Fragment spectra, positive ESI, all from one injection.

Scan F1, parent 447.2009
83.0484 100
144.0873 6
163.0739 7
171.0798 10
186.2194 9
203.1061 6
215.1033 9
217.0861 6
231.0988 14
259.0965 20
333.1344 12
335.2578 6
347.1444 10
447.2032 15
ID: Likely formula C24H30O8 ([M+H]+, ion C24H31O8+). Confidence 0.75. Eluted at 3.1 min.
Peaks:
- 83.0484 C5H7O+
- 163.0739 C10H11O2+
- 171.0798 C12H11O+
- 203.1061 C13H15O2+
- 217.0861 C13H13O3+
- 259.0965 C15H15O4+
- 333.1344 C18H21O6+
- 447.2032 C24H31O8+ precursor

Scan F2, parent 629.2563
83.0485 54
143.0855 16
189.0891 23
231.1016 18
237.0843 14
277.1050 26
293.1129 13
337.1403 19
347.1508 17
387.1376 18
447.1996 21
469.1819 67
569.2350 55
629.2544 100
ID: Tentative composition C31H42NaO12+. Confidence 0.56. Eluted at 3.1 min.
Peaks:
- 83.0485 C5H7O+
- 143.0855 C11H11+
- 231.1016 C14H15O3+
- 293.1129 C17H18NaO3+
- 387.1376 C19H24NaO7+
- 629.2544 C31H42NaO12+ precursor

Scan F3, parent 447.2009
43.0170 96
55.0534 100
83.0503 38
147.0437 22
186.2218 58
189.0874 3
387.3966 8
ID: Tentative composition C24H31O8+. Confidence 0.74. Eluted at 3.2 min.
Peaks:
- 43.0170 C2H3O+
- 55.0534 C4H7+
- 147.0437 C9H7O2+
Chance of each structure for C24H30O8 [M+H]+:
- 14% C=C1C(=O)OC2CC(C)C=CC(=O)C(C)(O)C(OC(=O)C=CC)C(OC(=O)C(C)=CC)C12
- 86% not listed

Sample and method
Sample origin: Thapsia garganica
Preparation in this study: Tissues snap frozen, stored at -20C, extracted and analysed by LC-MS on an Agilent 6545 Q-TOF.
Dataset: Thapsia Chemical Defense
